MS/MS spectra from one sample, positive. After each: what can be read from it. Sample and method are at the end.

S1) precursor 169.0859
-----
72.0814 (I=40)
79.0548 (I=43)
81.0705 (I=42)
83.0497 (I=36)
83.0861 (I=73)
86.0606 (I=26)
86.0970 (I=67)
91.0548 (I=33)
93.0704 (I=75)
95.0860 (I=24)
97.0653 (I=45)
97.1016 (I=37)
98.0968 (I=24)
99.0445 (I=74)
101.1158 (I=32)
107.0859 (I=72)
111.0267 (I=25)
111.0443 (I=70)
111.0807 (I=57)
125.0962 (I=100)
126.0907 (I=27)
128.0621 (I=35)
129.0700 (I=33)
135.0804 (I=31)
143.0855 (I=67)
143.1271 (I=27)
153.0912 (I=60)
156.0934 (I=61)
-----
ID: Losses from the precursor: CO2 to 125.0962, C2H2O3 to 95.0860, C3H2O3 to 83.0861. Low-mass fragments fit 153.0912 C9H13O2+, 135.0804 C9H11O+, 125.0962 C8H13O+, 111.0807 C7H11O+, 111.0443 C6H7O2+, 107.0859 C8H11+, 99.0445 C5H7O2+, 97.1016 C7H13+, 97.0653 C6H9O+, 95.0860 C7H11+, 93.0704 C7H9+, 91.0548 C7H7+, 83.0861 C6H11+, 83.0497 C5H7O+, 81.0705 C6H9+, 79.0548 C6H7+. Eluted at 8.9 min.

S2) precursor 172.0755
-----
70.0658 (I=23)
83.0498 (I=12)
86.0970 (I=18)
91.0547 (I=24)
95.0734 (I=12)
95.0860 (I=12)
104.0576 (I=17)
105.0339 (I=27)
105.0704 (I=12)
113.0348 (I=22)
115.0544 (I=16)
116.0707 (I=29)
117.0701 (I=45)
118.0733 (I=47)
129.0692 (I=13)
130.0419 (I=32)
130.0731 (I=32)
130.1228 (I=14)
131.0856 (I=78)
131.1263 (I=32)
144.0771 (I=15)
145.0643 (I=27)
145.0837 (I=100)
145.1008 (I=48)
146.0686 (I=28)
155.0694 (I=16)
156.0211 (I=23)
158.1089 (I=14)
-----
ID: Tentative composition C11H10NO+. This ion alone may not settle the call. Some main peaks are unassigned, so the spectrum may be mixed. Eluted at 8.9 min.

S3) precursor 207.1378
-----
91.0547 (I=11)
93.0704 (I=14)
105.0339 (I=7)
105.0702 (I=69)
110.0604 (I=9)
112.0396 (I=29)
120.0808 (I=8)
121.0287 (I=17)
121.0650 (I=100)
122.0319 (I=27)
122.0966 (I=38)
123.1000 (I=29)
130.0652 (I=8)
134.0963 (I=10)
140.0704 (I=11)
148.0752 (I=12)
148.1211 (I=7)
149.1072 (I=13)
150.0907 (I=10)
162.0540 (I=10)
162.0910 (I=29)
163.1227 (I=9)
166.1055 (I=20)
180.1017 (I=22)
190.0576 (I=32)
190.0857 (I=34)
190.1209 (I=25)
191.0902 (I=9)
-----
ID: C13H19O2+; most likely C13H18O2 as [M+H]+. No structure assigned. Some main peaks are unassigned, so the spectrum may be mixed. Eluted at 8.9 min.

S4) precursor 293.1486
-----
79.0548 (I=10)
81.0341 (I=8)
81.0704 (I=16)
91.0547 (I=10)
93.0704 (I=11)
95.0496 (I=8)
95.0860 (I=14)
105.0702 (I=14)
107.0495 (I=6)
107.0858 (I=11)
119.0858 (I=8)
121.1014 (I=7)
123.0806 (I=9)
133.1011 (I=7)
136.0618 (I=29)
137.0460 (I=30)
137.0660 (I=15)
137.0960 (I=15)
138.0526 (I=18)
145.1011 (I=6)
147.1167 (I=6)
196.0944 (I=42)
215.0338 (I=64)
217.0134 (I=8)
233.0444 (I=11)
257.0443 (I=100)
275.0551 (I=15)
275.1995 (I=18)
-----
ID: Low-mass fragments fit 147.1167 C11H15+, 145.1011 C11H13+, 137.0960 C9H13O+, 136.0618 C5H6N5+, 133.1011 C10H13+, 123.0806 C8H11O+, 121.1014 C9H13+, 119.0858 C9H11+, 107.0858 C8H11+, 107.0495 C7H7O+, 105.0702 C8H9+, 95.0860 C7H11+, 95.0496 C6H7O+, 93.0704 C7H9+, 91.0547 C7H7+, 81.0704 C6H9+, 81.0341 C5H5O+, 79.0548 C6H7+. Eluted at 8.9 min.

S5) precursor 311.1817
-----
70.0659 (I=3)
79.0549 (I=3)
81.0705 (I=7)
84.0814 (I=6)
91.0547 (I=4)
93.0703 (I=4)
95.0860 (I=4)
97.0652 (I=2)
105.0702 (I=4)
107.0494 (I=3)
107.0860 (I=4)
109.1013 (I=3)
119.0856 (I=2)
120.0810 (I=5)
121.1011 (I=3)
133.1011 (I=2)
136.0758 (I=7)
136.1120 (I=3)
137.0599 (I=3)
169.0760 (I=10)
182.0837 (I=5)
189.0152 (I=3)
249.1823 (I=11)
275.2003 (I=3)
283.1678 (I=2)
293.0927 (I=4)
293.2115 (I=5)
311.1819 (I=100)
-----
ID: Low-mass fragments fit 133.1011 C10H13+, 121.1011 C9H13+, 119.0856 C9H11+, 109.1013 C8H13+, 107.0860 C8H11+, 107.0494 C7H7O+, 105.0702 C8H9+, 97.0652 C6H9O+, 95.0860 C7H11+, 93.0703 C7H9+, 91.0547 C7H7+, 84.0814 C5H10N+, 81.0705 C6H9+. Eluted at 9.0 min.

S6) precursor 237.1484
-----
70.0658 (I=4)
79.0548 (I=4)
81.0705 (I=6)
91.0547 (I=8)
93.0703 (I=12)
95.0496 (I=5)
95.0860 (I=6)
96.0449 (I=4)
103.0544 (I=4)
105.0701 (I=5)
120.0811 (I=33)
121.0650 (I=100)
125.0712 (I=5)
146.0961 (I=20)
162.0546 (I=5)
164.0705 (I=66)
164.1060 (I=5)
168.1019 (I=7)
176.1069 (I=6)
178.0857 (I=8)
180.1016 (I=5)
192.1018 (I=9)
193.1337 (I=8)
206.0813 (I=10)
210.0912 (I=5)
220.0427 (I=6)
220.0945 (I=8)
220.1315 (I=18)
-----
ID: Low-mass fragments fit 121.0650 C8H9O+, 105.0701 C8H9+, 95.0860 C7H11+, 93.0703 C7H9+, 91.0547 C7H7+, 81.0705 C6H9+. Eluted at 9.0 min.

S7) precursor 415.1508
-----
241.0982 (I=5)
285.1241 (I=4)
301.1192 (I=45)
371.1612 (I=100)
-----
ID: Losses from the precursor: CO2 to 371.1612. Eluted at 9.0 min.

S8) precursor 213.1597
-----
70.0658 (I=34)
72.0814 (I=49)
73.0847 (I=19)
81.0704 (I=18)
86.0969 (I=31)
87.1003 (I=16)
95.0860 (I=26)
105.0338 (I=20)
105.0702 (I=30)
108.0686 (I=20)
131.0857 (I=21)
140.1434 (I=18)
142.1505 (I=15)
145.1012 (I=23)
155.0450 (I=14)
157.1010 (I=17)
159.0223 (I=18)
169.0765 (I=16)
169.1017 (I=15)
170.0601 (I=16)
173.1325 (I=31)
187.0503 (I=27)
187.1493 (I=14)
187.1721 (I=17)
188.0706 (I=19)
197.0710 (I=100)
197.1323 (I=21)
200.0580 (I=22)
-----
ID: Tentative composition C11H21N2O2+. Some main peaks are unassigned, so the spectrum may be mixed. Eluted at 9.0 min.

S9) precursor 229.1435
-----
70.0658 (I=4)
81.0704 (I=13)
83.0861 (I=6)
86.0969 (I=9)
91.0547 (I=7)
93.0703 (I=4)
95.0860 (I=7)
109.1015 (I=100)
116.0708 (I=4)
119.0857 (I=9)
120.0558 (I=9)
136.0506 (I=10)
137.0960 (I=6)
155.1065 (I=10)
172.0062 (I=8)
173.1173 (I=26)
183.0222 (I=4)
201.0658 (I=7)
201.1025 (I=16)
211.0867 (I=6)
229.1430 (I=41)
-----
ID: C12H21O4+; most likely C12H20O4 as [M+H]+. No structure assigned. Eluted at 9.1 min.
Peaks: 229.1430: C12H21O4+ (precursor) | 173.1173: C9H17O3+ loss of C3H4O | 155.1065: C9H15O2+ loss of C3H6O2 | 137.0960: C9H13O+ loss of C3H8O3 | 119.0857: C9H11+ | 109.1015: C8H13+ | 95.0860: C7H11+ | 93.0703: C7H9+ | 91.0547: C7H7+ | 83.0861: C6H11+ | 81.0704: C6H9+

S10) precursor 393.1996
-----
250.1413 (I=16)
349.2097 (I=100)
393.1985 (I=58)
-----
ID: C18H30N2NaO6+; most likely C18H30N2O6 as [M+Na]+. No structure assigned. Eluted at 9.1 min.
Peaks: 393.1985: C18H30N2NaO6+ (precursor) | 349.2097: C17H30N2NaO4+ loss of CO2 | 250.1413: C12H21NNaO3+

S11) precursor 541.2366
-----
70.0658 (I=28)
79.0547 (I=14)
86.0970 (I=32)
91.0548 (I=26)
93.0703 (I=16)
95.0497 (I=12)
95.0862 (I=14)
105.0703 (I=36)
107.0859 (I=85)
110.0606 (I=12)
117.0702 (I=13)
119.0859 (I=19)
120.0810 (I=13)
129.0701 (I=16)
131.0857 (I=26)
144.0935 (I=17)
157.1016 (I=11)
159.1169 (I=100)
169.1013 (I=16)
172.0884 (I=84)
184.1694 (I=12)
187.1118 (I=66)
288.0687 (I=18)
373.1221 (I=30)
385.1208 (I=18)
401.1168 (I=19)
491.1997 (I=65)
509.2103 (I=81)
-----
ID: Tentative composition C29H37N2O6S+. Eluted at 9.1 min.
Peaks: 509.2103: C28H33N2O5S+ loss of CH4O | 491.1997: C28H31N2O4S+ loss of CH6O2 | 401.1168: C20H21N2O5S+ | 373.1221: C19H21N2O4S+ | 187.1118: C13H15O+ | 184.1694: C11H22NO+ | 172.0884: C12H12O+• | 169.1013: C13H13+ | 159.1169: C12H15+ | 157.1016: C12H13+ | 144.0935: C11H12+• | 131.0857: C10H11+ | 129.0701: C10H9+ | 120.0810: C8H10N+ | 119.0859: C9H11+ | 117.0702: C9H9+ | 110.0606: C6H8NO+ | 107.0859: C8H11+ | 105.0703: C8H9+ | 95.0862: C7H11+ | 95.0497: C6H7O+ | 93.0703: C7H9+ | 91.0548: C7H7+ | 86.0970: C5H12N+ | 79.0547: C6H7+ | 70.0658: C4H8N+

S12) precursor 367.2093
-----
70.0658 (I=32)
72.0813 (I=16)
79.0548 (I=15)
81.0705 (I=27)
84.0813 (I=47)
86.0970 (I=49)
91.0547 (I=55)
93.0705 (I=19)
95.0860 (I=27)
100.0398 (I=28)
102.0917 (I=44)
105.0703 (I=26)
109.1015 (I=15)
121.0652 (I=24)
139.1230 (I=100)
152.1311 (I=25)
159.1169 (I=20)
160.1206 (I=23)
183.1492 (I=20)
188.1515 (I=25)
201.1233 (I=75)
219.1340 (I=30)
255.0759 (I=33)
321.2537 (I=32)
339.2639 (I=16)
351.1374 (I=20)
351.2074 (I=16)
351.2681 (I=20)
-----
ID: Low-mass fragments fit 159.1169 C12H15+, 139.1230 C8H15N2+, 121.0652 C8H9O+, 109.1015 C8H13+, 105.0703 C8H9+, 102.0917 C5H12NO+, 100.0398 C4H6NO2+, 95.0860 C7H11+, 93.0705 C7H9+, 91.0547 C7H7+, 86.0970 C5H12N+, 84.0813 C5H10N+, 81.0705 C6H9+, 79.0548 C6H7+, 72.0813 C4H10N+. Eluted at 9.1 min.

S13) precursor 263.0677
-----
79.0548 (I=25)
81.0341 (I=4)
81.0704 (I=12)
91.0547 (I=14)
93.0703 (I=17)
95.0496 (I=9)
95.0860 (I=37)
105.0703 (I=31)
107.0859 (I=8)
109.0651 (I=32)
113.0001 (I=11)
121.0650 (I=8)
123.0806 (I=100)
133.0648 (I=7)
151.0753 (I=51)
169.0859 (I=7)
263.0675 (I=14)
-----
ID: Tentative composition C10H16O6P+. Eluted at 9.1 min.
Chance of each structure for C10H15O6P [M+H]+: COP1(=O)OCC2COC(=O)C2=C(C(C)C)O1, p=0.13 | CCCC1=C2C(=O)OCC2COP(=O)(OC)O1, p=0.03 | other, p=0.84
Peaks: 263.0675: C10H16O6P+ (precursor) | 169.0859: C9H13O3+ loss of CH3O3P | 151.0753: C9H11O2+ | 133.0648: C9H9O+ | 123.0806: C8H11O+ | 121.0650: C8H9O+ | 113.0001: CH6O4P+ | 109.0651: C7H9O+ | 107.0859: C8H11+ | 105.0703: C8H9+ | 95.0860: C7H11+ | 95.0496: C6H7O+ | 93.0703: C7H9+ | 91.0547: C7H7+ | 81.0704: C6H9+ | 81.0341: C5H5O+ | 79.0548: C6H7+

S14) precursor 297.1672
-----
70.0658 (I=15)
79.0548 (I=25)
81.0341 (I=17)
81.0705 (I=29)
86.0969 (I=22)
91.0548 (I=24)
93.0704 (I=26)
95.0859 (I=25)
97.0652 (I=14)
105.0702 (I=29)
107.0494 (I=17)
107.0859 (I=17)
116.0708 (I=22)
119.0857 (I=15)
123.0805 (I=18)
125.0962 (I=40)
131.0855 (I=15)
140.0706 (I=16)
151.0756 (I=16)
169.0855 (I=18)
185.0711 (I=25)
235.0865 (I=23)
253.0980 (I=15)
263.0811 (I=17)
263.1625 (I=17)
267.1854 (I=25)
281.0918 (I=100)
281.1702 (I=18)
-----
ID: Low-mass fragments fit 131.0855 C10H11+, 125.0962 C8H13O+, 119.0857 C9H11+, 116.0708 C5H10NO2+, 107.0859 C8H11+, 105.0702 C8H9+, 97.0652 C6H9O+, 95.0859 C7H11+, 93.0704 C7H9+, 91.0548 C7H7+, 86.0969 C5H12N+, 81.0705 C6H9+, 81.0341 C5H5O+, 79.0548 C6H7+. Eluted at 9.1 min.

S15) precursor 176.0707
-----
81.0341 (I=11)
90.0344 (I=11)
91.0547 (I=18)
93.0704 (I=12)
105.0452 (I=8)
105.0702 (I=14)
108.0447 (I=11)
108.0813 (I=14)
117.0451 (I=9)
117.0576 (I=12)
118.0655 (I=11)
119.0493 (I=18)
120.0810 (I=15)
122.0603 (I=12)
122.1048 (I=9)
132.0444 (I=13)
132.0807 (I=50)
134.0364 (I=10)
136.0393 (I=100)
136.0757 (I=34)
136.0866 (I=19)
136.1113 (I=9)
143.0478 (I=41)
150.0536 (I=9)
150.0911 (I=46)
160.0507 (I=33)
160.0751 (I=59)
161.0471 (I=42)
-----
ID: Tentative composition C10H10NO2+. Eluted at 9.1 min.
Peaks: 161.0471: C9H7NO2+• | 136.0393: C7H6NO2+ loss of C3H4 | 132.0807: C9H10N+ loss of CO2 | 132.0444: C8H6NO+ loss of C2H4O | 122.0603: C7H8NO+ loss of C3H2O | 120.0810: C8H10N+ loss of C2O2 | 119.0493: C8H7O+ loss of C2H3NO | 118.0655: C8H8N+ loss of C2H2O2 | 117.0576: C8H7N+• | 108.0447: C6H6NO+ loss of C4H4O | 105.0702: C8H9+ loss of C2HNO2 | 93.0704: C7H9+ loss of C3HNO2 | 91.0547: C7H7+ loss of C3H3NO2 | 90.0344: C6H4N+ loss of C4H6O2 | 81.0341: C5H5O+ loss of C5H5NO

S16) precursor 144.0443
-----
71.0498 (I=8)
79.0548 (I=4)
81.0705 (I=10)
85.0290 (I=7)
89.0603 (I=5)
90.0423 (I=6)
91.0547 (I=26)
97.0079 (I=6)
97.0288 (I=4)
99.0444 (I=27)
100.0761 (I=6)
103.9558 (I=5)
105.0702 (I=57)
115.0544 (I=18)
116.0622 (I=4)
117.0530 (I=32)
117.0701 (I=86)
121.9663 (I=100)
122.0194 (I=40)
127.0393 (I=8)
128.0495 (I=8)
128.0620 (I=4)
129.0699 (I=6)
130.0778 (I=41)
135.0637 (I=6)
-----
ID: Tentative composition C9H6NO+. This ion alone may not settle the call. Some main peaks are unassigned, so the spectrum may be mixed. Eluted at 9.2 min.

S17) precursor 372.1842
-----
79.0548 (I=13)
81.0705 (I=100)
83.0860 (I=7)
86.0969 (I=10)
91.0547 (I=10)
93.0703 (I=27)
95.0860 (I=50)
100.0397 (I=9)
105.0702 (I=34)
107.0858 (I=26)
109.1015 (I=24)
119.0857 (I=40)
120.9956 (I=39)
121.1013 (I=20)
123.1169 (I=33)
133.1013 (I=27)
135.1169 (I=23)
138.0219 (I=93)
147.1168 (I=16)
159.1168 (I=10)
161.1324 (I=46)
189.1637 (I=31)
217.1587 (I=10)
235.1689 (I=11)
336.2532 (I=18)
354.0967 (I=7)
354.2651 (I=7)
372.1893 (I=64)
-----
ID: Tentative formulas, best first: C18H30NO5S+ (score 0.78, explains 96%). If right, neutral C18H29NO5S, [M+H]+. Assuming C18H30NO5S+: assigned ions: 235.1689 C15H23O2+, 217.1587 C15H21O+, 189.1637 C14H21+, 161.1324 C12H17+, 159.1168 C12H15+, 147.1168 C11H15+, 138.0219 C3H8NO3S+, 135.1169 C10H15+, 133.1013 C10H13+, 123.1169 C9H15+, 121.1013 C9H13+, 120.9956 C3H5O3S+, 119.0857 C9H11+, 109.1015 C8H13+, 107.0858 C8H11+, 105.0702 C8H9+, 100.0397 C4H6NO2+, 95.0860 C7H11+, 93.0703 C7H9+, 91.0547 C7H7+, 86.0969 C5H12N+, 83.0860 C6H11+, 81.0705 C6H9+, 79.0548 C6H7+. Eluted at 9.2 min.

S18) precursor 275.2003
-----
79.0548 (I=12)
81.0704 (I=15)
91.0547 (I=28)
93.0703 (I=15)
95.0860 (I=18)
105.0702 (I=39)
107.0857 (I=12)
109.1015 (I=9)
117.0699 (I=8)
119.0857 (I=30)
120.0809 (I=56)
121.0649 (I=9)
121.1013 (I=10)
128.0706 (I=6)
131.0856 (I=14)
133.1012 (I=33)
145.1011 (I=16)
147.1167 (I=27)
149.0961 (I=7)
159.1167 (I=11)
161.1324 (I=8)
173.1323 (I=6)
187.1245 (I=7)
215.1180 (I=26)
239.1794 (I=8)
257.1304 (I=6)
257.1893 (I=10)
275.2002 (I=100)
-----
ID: Losses from the precursor: H2O to 257.1893, 2 H2O to 239.1794. Low-mass fragments fit 173.1323 C13H17+, 161.1324 C12H17+, 159.1167 C12H15+, 149.0961 C10H13O+, 147.1167 C11H15+, 145.1011 C11H13+, 133.1012 C10H13+, 131.0856 C10H11+, 121.1013 C9H13+, 121.0649 C8H9O+, 119.0857 C9H11+, 117.0699 C9H9+, 109.1015 C8H13+, 107.0857 C8H11+, 105.0702 C8H9+, 95.0860 C7H11+, 93.0703 C7H9+, 91.0547 C7H7+, 81.0704 C6H9+, 79.0548 C6H7+. Eluted at 9.2 min.

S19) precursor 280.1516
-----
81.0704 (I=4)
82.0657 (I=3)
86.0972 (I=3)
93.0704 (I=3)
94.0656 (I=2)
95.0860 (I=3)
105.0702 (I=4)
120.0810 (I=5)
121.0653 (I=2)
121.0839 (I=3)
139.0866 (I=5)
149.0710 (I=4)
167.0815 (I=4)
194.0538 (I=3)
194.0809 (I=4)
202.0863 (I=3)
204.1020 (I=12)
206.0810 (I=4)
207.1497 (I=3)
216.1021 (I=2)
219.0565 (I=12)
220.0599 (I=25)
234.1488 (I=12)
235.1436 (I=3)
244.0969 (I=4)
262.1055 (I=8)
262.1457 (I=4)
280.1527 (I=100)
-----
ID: Low-mass fragments fit 95.0860 C7H11+, 94.0656 C6H8N+, 93.0704 C7H9+, 82.0657 C5H8N+, 81.0704 C6H9+. Eluted at 9.2 min.

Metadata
MS platform: Q Exactive
Run type: medium control
Extract: methanol
Medium: MYM
Dataset: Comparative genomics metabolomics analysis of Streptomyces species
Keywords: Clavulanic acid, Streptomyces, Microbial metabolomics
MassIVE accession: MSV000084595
